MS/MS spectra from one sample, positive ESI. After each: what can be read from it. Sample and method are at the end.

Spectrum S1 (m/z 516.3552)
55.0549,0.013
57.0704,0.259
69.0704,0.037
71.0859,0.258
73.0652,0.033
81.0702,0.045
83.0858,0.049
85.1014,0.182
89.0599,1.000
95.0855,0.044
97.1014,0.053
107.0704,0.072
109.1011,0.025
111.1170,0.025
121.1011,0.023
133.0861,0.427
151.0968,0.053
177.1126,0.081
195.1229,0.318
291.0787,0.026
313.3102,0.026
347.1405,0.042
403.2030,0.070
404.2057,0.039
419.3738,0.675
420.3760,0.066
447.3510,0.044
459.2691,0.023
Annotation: [M+NH4]+ of C24H50O8S; a weak lead is CCCCCCCCCCCCCCCCOCCOCCOCCOCCOS(=O)(=O)O or something close to it. Retention time: 5.9 min.
Ranked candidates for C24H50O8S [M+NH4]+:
CCCCCCCCCCCCCCCCOCCOCCOCCOCCOS(=O)(=O)O (64%)
not listed (36%)
Annotated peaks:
57.0704 = C4H9+
71.0859 = C5H11+
81.0702 = C6H9+
83.0858 = C6H11+
85.1014 = C6H13+
89.0599 = C4H9O2+
95.0855 = C7H11+
97.1014 = C7H13+
107.0704 = C4H11O3+
151.0968 = C6H15O4+
177.1126 = C8H17O4+
195.1229 = C8H19O5+
419.3738 = C24H51O5+ (H3NO3S lost)

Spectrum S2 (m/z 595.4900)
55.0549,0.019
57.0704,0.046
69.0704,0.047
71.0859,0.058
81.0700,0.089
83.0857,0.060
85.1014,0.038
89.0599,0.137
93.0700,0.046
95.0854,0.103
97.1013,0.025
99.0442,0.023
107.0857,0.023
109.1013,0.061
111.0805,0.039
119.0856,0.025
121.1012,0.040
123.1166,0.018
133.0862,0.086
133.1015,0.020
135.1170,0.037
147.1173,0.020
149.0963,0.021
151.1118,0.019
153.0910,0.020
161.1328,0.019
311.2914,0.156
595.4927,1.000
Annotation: By mass alone: 161.1328 C12H17+, 147.1173 C11H15+, 135.1170 C10H15+, 123.1166 C9H15+, 119.0856 C9H11+, 109.1013 C8H13+, 107.0857 C8H11+, 97.1013 C7H13+, 95.0854 C7H11+, 93.0700 C7H9+, 89.0599 C4H9O2+, 85.1014 C6H13+, 83.0857 C6H11+, 81.0700 C6H9+, 71.0859 C5H11+, 69.0704 C5H9+, 57.0704 C4H9+, 55.0549 C4H7+. Possible markers: 89.0599 (polyethylene glycol unit). No confident formula. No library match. Retention time: 5.9 min.

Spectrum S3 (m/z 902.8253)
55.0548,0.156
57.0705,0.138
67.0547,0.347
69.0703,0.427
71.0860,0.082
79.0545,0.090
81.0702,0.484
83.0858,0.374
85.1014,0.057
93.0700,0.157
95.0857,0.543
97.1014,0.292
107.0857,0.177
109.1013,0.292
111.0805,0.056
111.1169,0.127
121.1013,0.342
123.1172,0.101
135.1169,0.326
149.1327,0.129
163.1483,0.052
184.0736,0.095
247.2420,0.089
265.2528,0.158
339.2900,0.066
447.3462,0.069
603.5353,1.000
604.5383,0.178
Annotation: By mass alone: 163.1483 C12H19+, 149.1327 C11H17+, 135.1169 C10H15+, 123.1172 C9H15+, 111.1169 C8H15+, 109.1013 C8H13+, 107.0857 C8H11+, 97.1014 C7H13+, 95.0857 C7H11+, 93.0700 C7H9+, 85.1014 C6H13+, 83.0858 C6H11+, 81.0702 C6H9+, 79.0545 C6H7+, 71.0860 C5H11+, 69.0703 C5H9+, 67.0547 C5H7+, 57.0705 C4H9+, 55.0548 C4H7+. No confident formula. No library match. Retention time: 6.2 min.

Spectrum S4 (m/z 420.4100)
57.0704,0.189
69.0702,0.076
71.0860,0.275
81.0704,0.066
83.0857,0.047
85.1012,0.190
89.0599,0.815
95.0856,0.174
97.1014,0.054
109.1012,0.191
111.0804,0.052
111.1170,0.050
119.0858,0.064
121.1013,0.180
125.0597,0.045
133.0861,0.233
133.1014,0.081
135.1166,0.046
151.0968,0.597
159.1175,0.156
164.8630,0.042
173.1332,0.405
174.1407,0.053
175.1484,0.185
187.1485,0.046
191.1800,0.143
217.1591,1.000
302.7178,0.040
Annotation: By mass alone: 173.1332 C13H17+, 159.1175 C12H15+, 119.0858 C9H11+, 111.1170 C8H15+, 109.1012 C8H13+, 97.1014 C7H13+, 95.0856 C7H11+, 89.0599 C4H9O2+, 85.1012 C6H13+, 81.0704 C6H9+, 71.0860 C5H11+, 69.0702 C5H9+, 57.0704 C4H9+. Possible markers: 89.0599 (polyethylene glycol unit). No confident formula. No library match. Retention time: 6.3 min.

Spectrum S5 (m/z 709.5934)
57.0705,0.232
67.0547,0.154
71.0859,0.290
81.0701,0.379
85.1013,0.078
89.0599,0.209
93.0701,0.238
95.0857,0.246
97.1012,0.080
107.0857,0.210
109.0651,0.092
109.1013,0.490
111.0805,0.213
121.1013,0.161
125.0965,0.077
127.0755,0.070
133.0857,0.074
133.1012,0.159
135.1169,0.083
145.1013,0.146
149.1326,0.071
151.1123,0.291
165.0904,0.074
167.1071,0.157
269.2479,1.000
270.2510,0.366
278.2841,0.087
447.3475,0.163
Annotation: By mass alone: 151.1123 C10H15O+, 149.1326 C11H17+, 145.1013 C11H13+, 135.1169 C10H15+, 125.0965 C8H13O+, 109.1013 C8H13+, 109.0651 C7H9O+, 107.0857 C8H11+, 97.1012 C7H13+, 95.0857 C7H11+, 93.0701 C7H9+, 89.0599 C4H9O2+, 85.1013 C6H13+, 81.0701 C6H9+, 71.0859 C5H11+, 67.0547 C5H7+, 57.0705 C4H9+. Possible markers: 89.0599 (polyethylene glycol unit). Ranked ion formulas (unconfirmed): C50H77O2+, score 0.23; C43H81O7+, score 0.18. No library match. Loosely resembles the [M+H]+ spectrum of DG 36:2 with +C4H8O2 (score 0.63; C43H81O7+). Retention time: 6.6 min.

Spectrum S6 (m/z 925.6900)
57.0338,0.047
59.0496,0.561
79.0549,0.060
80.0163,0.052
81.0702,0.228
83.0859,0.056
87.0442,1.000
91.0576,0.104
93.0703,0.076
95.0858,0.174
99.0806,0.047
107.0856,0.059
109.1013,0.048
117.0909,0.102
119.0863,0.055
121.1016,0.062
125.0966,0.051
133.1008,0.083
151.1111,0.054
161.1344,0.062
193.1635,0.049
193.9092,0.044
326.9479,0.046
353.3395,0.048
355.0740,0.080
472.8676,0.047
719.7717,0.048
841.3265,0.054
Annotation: By mass alone: 125.0966 C8H13O+, 119.0863 C9H11+, 107.0856 C8H11+, 95.0858 C7H11+, 93.0703 C7H9+, 87.0442 C4H7O2+, 83.0859 C6H11+, 81.0702 C6H9+, 79.0549 C6H7+, 59.0496 C3H7O+. No confident formula. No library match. Retention time: 7.0 min.

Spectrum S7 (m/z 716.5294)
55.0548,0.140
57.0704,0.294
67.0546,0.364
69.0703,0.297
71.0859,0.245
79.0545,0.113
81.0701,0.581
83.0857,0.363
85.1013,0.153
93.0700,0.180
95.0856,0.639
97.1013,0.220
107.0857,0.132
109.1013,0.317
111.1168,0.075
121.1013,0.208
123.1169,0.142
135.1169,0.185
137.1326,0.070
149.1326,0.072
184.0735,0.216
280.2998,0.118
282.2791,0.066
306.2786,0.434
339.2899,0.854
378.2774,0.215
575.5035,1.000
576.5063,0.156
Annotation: Ranked ion formulas (unconfirmed): C39H74NO10+, score 0.69. Under C39H74NO10+: peaks explained: 575.5035 C37H67O4+, 339.2899 C21H39O3+, 306.2786 C20H36NO+, 282.2791 C18H36NO+, 280.2998 C19H38N+, 149.1326 C11H17+, 137.1326 C10H17+, 135.1169 C10H15+, 123.1169 C9H15+, 111.1168 C8H15+, 109.1013 C8H13+, 107.0857 C8H11+, 97.1013 C7H13+, 95.0856 C7H11+, 93.0700 C7H9+, 85.1013 C6H13+, 83.0857 C6H11+, 81.0701 C6H9+, 79.0545 C6H7+, 71.0859 C5H11+, 69.0703 C5H9+, 67.0546 C5H7+, 57.0704 C4H9+, 55.0548 C4H7+. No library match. Retention time: 7.7 min.

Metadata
Sample origin: Homo sapiens
Instrument: Q Exactive
Preparation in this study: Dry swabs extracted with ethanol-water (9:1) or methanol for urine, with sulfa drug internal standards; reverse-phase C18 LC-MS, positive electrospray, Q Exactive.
This injection: extract: ethanol-water (9:1); material: vagina; method: C18 positive ESI, Q Exactive; clinical group: healthy
Title: Amerindians UrbanizationGradient
Tags: feces, urine, skin, urban
